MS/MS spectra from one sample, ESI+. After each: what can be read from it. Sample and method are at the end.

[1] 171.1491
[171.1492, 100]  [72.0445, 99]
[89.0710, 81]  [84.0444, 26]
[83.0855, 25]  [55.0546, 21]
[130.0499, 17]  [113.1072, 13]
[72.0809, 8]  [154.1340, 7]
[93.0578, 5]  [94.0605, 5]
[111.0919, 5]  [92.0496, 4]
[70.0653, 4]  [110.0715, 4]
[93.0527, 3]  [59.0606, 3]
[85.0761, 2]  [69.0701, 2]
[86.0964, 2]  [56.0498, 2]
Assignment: C9H19N2O+; most likely C9H18N2O as [M+H]+. No structure assigned. (p = 0.87). It comes off at 253 s.
Structure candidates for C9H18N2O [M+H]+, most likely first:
  3-Cyclohexyl-1,1-dimethylurea, CN(C)C(=O)NC1CCCCC1: 27%
  something else: 73%
Peak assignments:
  55.0546 C4H7+
  72.0445 C3H6NO+ (C6H13N lost)
  72.0809 C4H10N+ (C5H9NO lost)
  83.0855 C6H11+ (C3H8N2O lost)
  84.0444 C4H6NO+ (C5H13N lost)
  89.0710 C3H9N2O+ (C6H10 lost)
  92.0496 C6H6N+ (C3H13NO lost)
  111.0919 C6H11N2+ (C3H8O lost)
  113.1072 C6H13N2+ (C3H6O lost)
  171.1492 C9H19N2O+ precursor

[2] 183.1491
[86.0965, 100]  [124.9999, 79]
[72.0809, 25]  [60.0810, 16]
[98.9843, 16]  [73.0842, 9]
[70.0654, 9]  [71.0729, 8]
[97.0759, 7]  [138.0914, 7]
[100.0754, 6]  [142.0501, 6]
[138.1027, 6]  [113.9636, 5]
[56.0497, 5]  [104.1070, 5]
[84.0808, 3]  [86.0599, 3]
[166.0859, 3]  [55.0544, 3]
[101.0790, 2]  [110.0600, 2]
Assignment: Tentative composition C10H19N2O+. (p = 0.53). It comes off at 237 s.
Peak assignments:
  56.0497 C3H6N+
  60.0810 C3H10N+
  70.0654 C4H8N+
  72.0809 C4H10N+
  86.0965 C5H12N+ (C5H7NO lost)
  97.0759 C5H9N2+ (C5H10O lost)
  100.0754 C5H10NO+ (C5H9N lost)
  104.1070 C5H14NO+ (C5H5N lost)
  138.0914 C8H12NO+ (C2H7N lost)

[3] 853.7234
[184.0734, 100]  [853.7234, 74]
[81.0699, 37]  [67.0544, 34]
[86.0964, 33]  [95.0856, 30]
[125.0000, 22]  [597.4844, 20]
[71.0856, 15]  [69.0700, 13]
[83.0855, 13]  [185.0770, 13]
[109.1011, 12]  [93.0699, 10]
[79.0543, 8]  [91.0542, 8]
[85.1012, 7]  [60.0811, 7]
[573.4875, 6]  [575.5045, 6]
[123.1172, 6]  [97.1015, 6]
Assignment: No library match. Formula: undetermined. Small ions: 123.1172 C9H15+, 109.1011 C8H13+, 97.1015 C7H13+, 95.0856 C7H11+, 93.0699 C7H9+, 91.0542 C7H7+, 86.0964 C5H12N+, 85.1012 C6H13+, 83.0855 C6H11+, 81.0699 C6H9+, 79.0543 C6H7+, 71.0856 C5H11+, 69.0700 C5H9+, 67.0544 C5H7+, 60.0811 C3H10N+. It comes off at 235 s.

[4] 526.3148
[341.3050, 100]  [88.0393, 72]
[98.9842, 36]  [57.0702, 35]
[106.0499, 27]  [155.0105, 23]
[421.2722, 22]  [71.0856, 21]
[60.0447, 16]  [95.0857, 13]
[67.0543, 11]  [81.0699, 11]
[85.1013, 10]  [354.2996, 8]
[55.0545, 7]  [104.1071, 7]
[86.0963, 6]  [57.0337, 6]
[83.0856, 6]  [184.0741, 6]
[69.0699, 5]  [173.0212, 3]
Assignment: Tentatively the lipid LPS 18:0 (C24H48NO9P, [M+H]+). (p = 0.70). It comes off at 256 s.
Peak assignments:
  55.0545 C4H7+
  57.0337 C3H5O+
  57.0702 C4H9+
  60.0447 C2H6NO+
  67.0543 C5H7+
  69.0699 C5H9+
  71.0856 C5H11+
  81.0699 C6H9+
  83.0856 C6H11+
  85.1013 C6H13+
  86.0963 C5H12N+
  88.0393 C3H6NO2+
  95.0857 C7H11+
  98.9842 H4O4P+
  104.1071 C5H14NO+
  106.0499 C3H8NO3+
  155.0105 C3H8O5P+
  184.0741 C5H15NO4P+
  341.3050 C21H41O3+
  354.2996 C21H40NO3+
  421.2722 C21H42O6P+

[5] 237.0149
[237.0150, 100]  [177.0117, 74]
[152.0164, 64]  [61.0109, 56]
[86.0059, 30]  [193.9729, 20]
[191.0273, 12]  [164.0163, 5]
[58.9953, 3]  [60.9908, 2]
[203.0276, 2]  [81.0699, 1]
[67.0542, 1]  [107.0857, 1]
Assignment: [M+H]+ of C10H8N2OS2; best candidate, uncertain: 2-(4,5-dihydro-1,3-thiazol-2-yl)-1,3-benzothiazol-6-ol, Oc1ccc2nc(C3=NCCS3)sc2c1. Class: Benzothiazoles. (p = 0.55). It comes off at 243 s.
Structure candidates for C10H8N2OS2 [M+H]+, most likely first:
  2-(4,5-dihydro-1,3-thiazol-2-yl)-1,3-benzothiazol-6-ol, Oc1ccc2nc(C3=NCCS3)sc2c1: 55%
  2-(4,5-dihydro-1,3-thiazol-2-yl)-1,3-benzothiazol-4-ol, Oc1cccc2sc(C3=NCCS3)nc12: 7%
  something else: 38%
Peak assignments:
  61.0109 C2H5S+
  86.0059 C3H4NS+
  152.0164 C7H6NOS+ (C3H3NS lost)
  164.0163 C8H6NOS+ (C2H3NS lost)
  177.0117 C8H5N2OS+ (C2H4S lost)
  191.0273 C9H7N2OS+ (CH2S lost)
  237.0150 C10H9N2OS2+ precursor

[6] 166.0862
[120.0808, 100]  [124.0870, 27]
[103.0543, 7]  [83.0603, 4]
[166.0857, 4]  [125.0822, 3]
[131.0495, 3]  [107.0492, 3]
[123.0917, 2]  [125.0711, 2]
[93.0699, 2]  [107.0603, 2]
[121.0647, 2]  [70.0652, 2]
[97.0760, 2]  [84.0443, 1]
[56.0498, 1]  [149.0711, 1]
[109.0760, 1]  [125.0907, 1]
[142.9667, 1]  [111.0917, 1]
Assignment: Likely Phenylalanine, NC(Cc1ccccc1)C(=O)O (C9H11NO2, [M+H]+). Class: Carboxylic acids and derivatives. (p = 0.90). It comes off at 254 s.
Structure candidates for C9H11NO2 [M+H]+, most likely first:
  Phenylalanine, NC(Cc1ccccc1)C(=O)O: 90%
  something else: 10%
Peak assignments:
  103.0543 C8H7+ (CH5NO2 lost)
  120.0808 C8H10N+ phenylalanine immonium
  166.0857 C9H12NO2+ precursor

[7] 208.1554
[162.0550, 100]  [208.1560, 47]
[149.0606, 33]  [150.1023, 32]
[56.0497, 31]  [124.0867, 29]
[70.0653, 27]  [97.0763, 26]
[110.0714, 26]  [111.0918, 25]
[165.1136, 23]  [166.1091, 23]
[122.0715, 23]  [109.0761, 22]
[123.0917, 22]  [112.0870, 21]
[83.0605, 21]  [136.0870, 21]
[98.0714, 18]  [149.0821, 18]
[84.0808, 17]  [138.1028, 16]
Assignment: Tentative composition C10H18N5+. (p = 0.71). It comes off at 245 s.
Peak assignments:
  56.0497 C3H6N+
  70.0653 C4H8N+
  83.0605 C4H7N2+
  84.0808 C5H10N+
  97.0763 C5H9N2+
  98.0714 C4H8N3+
  109.0761 C6H9N2+ (C4H9N3 lost)
  110.0714 C5H8N3+ (C5H10N2 lost)
  111.0918 C6H11N2+ (C4H7N3 lost)
  112.0870 C5H10N3+ (C5H8N2 lost)
  122.0715 C6H8N3+ (C4H10N2 lost)
  123.0917 C7H11N2+ (C3H7N3 lost)
  124.0867 C6H10N3+ (C4H8N2 lost)
  136.0870 C7H10N3+ (C3H8N2 lost)
  138.1028 C7H12N3+ (C3H6N2 lost)
  149.0821 C7H9N4+ (C3H9N lost)
  150.1023 C8H12N3+ (C2H6N2 lost)
  165.1136 C8H13N4+ (C2H5N lost)
  166.1091 C7H12N5+ (C3H6 lost)
  208.1560 C10H18N5+ precursor

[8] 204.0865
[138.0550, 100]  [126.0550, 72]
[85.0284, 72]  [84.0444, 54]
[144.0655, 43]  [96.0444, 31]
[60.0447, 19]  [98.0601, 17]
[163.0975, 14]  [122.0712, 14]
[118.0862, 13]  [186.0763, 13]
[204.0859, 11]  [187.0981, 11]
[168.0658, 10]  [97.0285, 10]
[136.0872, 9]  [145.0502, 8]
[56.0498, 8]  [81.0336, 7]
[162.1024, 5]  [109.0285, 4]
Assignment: [M+H-H2O]+ of C8H15NO6; best candidate, uncertain: N-acetylglucosamine, CC(=O)NC1C(O)OC(CO)C(O)C1O. Class: Organooxygen compounds. (p = 0.57). It comes off at 235 s.
Structure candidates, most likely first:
  N-acetylglucosamine, CC(=O)NC1C(O)OC(CO)C(O)C1O as [M+H-H2O]+: 57%
  N-Acetyl-glucopyranosylamine, CC(=O)NC1OC(CO)C(O)C(O)C1O as [M+H-H2O]+: 9%
  CC1=NC2C(O1)OC(CO)C(O)C2O as [M+H]+: 3%
  something else: 31%
Peak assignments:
  56.0498 C3H6N+
  60.0447 C2H6NO+
  81.0336 C5H5O+
  84.0444 C4H6NO+
  85.0284 C4H5O2+
  96.0444 C5H6NO+
  97.0285 C5H5O2+
  98.0601 C5H8NO+
  109.0285 C6H5O2+ (C2H9NO3 lost)
  118.0862 C5H12NO2+ (C3H2O3 lost)
  126.0550 C6H8NO2+ (C2H6O3 lost)
  138.0550 C7H8NO2+ (CH6O3 lost)
  144.0655 C6H10NO3+ (C2H4O2 lost)
  145.0502 C6H9O4+ (C2H5NO lost)
  168.0658 C8H10NO3+ (2 H2O lost)
  186.0763 C8H12NO4+ (H2O lost)
  204.0859 C8H14NO5+ precursor

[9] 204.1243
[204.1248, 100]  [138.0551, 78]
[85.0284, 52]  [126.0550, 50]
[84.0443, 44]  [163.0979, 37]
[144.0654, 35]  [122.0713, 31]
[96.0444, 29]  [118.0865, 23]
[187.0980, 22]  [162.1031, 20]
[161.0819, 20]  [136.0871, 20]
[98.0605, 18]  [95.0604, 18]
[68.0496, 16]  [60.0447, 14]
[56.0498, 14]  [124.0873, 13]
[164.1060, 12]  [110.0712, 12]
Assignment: Tentative composition C10H14N5+. A better scan would help confirm this. It comes off at 258 s.

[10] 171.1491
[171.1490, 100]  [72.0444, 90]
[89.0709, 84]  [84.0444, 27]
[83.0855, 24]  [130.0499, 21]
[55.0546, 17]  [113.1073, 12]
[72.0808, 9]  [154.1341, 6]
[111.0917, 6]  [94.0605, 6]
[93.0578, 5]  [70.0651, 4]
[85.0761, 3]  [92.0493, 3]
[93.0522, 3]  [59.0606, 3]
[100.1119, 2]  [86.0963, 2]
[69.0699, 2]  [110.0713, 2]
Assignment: C9H19N2O+; most likely C9H18N2O as [M+H]+. No structure assigned. (p = 0.85). It comes off at 241 s.
Structure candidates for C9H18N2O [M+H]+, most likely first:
  3-Cyclohexyl-1,1-dimethylurea, CN(C)C(=O)NC1CCCCC1: 33%
  something else: 67%
Peak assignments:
  55.0546 C4H7+
  72.0444 C3H6NO+ (C6H13N lost)
  72.0808 C4H10N+ (C5H9NO lost)
  83.0855 C6H11+ (C3H8N2O lost)
  84.0444 C4H6NO+ (C5H13N lost)
  89.0709 C3H9N2O+ (C6H10 lost)
  111.0917 C6H11N2+ (C3H8O lost)
  113.1073 C6H13N2+ (C3H6O lost)
  171.1490 C9H19N2O+ precursor

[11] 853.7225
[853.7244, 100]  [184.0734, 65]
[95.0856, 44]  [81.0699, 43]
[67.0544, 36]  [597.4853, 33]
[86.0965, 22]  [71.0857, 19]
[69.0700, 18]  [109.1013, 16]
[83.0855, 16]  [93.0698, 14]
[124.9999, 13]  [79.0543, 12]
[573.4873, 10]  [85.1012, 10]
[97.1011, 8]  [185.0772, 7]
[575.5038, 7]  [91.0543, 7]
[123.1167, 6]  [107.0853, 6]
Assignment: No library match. Formula: undetermined. Small ions: 123.1167 C9H15+, 109.1013 C8H13+, 107.0853 C8H11+, 97.1011 C7H13+, 95.0856 C7H11+, 93.0698 C7H9+, 91.0543 C7H7+, 86.0965 C5H12N+, 85.1012 C6H13+, 83.0855 C6H11+, 81.0699 C6H9+, 79.0543 C6H7+, 71.0857 C5H11+, 69.0700 C5H9+, 67.0544 C5H7+. It comes off at 246 s.

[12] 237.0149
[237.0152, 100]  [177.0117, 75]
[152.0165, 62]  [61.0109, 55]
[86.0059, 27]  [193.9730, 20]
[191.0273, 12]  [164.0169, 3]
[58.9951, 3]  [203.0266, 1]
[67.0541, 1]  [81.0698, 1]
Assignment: [M+H]+ of C10H8N2OS2; best candidate, uncertain: 2-(4,5-dihydro-1,3-thiazol-2-yl)-1,3-benzothiazol-6-ol, Oc1ccc2nc(C3=NCCS3)sc2c1. Class: Benzothiazoles. (p = 0.51). It comes off at 253 s.
Structure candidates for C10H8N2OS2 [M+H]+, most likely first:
  2-(4,5-dihydro-1,3-thiazol-2-yl)-1,3-benzothiazol-6-ol, Oc1ccc2nc(C3=NCCS3)sc2c1: 51%
  2-(4,5-dihydro-1,3-thiazol-2-yl)-1,2-benzothiazol-3-one, O=c1c2ccccc2sn1C1=NCCS1: 4%
  2-(4,5-dihydro-1,3-thiazol-2-yl)-1,3-benzothiazol-4-ol, Oc1cccc2sc(C3=NCCS3)nc12: 4%
  something else: 41%
Peak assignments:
  58.9951 C2H3S+
  61.0109 C2H5S+
  86.0059 C3H4NS+
  152.0165 C7H6NOS+ (C3H3NS lost)
  164.0169 C8H6NOS+ (C2H3NS lost)
  177.0117 C8H5N2OS+ (C2H4S lost)
  191.0273 C9H7N2OS+ (CH2S lost)
  237.0152 C10H9N2OS2+ precursor

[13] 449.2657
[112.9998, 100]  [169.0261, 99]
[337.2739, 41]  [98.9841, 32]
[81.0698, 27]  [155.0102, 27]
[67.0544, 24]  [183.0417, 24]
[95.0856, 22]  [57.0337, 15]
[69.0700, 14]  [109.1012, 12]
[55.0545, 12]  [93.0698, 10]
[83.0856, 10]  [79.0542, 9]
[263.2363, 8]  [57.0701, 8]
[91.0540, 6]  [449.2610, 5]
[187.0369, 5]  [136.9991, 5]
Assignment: C22H42O7P+; most likely C22H41O7P as [M+H]+. No structure assigned. (p = 0.82). It comes off at 242 s.
Structure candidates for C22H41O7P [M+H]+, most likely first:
  CCCCCC=CCC=CCCCCCCCC(=O)OCC(O)COP(=O)(O)OC: 44%
  CCCCCC=CCC=CCCCCCCCC(=O)OC(CO)COP(=O)(O)OC (in silico): 5%
  something else: 51%
Peak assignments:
  55.0545 C4H7+
  57.0337 C3H5O+
  57.0701 C4H9+
  67.0544 C5H7+
  69.0700 C5H9+
  79.0542 C6H7+
  81.0698 C6H9+
  83.0856 C6H11+
  91.0540 C7H7+
  93.0698 C7H9+
  95.0856 C7H11+
  98.9841 H4O4P+
  109.1012 C8H13+
  112.9998 CH6O4P+
  136.9991 C3H6O4P+
  155.0102 C3H8O5P+
  169.0261 C4H10O5P+
  183.0417 C5H12O5P+
  187.0369 C4H12O6P+
  263.2363 C18H31O+
  337.2739 C21H37O3+
  449.2610 C22H42O7P+ precursor

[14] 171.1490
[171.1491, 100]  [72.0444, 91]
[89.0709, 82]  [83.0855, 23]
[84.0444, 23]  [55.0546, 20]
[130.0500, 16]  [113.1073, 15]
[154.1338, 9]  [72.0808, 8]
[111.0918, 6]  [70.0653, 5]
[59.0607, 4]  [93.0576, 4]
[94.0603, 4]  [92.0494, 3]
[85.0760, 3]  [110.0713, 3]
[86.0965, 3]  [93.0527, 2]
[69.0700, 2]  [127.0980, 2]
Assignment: C9H19N2O+; most likely C9H18N2O as [M+H]+. No structure assigned. (p = 0.87). It comes off at 264 s.
Structure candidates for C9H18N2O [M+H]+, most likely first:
  3-Cyclohexyl-1,1-dimethylurea, CN(C)C(=O)NC1CCCCC1: 27%
  something else: 73%
Peak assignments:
  55.0546 C4H7+
  59.0607 C2H7N2+
  70.0653 C4H8N+
  72.0444 C3H6NO+ (C6H13N lost)
  72.0808 C4H10N+ (C5H9NO lost)
  83.0855 C6H11+ (C3H8N2O lost)
  84.0444 C4H6NO+ (C5H13N lost)
  89.0709 C3H9N2O+ (C6H10 lost)
  111.0918 C6H11N2+ (C3H8O lost)
  113.1073 C6H13N2+ (C3H6O lost)
  171.1491 C9H19N2O+ precursor

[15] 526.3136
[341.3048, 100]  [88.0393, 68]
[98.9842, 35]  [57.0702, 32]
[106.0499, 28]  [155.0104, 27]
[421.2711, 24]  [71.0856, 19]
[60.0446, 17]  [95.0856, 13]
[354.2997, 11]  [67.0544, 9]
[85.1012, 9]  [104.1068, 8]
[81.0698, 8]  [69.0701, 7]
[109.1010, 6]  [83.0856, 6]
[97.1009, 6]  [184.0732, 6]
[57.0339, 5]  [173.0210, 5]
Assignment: Tentatively the lipid LPS 18:0 (C24H48NO9P, [M+H]+). (p = 0.70). It comes off at 244 s.
Peak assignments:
  57.0339 C3H5O+
  57.0702 C4H9+
  60.0446 C2H6NO+
  67.0544 C5H7+
  69.0701 C5H9+
  71.0856 C5H11+
  81.0698 C6H9+
  83.0856 C6H11+
  85.1012 C6H13+
  88.0393 C3H6NO2+
  95.0856 C7H11+
  97.1009 C7H13+
  98.9842 H4O4P+
  104.1068 C5H14NO+
  106.0499 C3H8NO3+
  109.1010 C8H13+
  155.0104 C3H8O5P+
  173.0210 C3H10O6P+
  184.0732 C5H15NO4P+
  341.3048 C21H41O3+
  354.2997 C21H40NO3+
  421.2711 C21H42O6P+

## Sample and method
Species: Mus musculus
Mass spectrometer: Q Exactive
Treatment: Trypanosoma cruzi infection
Setting: 2.5 cm from anus
Time: 89 days post infection
Health: Chagas disease
Method: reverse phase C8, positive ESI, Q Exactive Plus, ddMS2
Material: large intestine tissue
Title: Mice GIMap Large-Intestine Positive
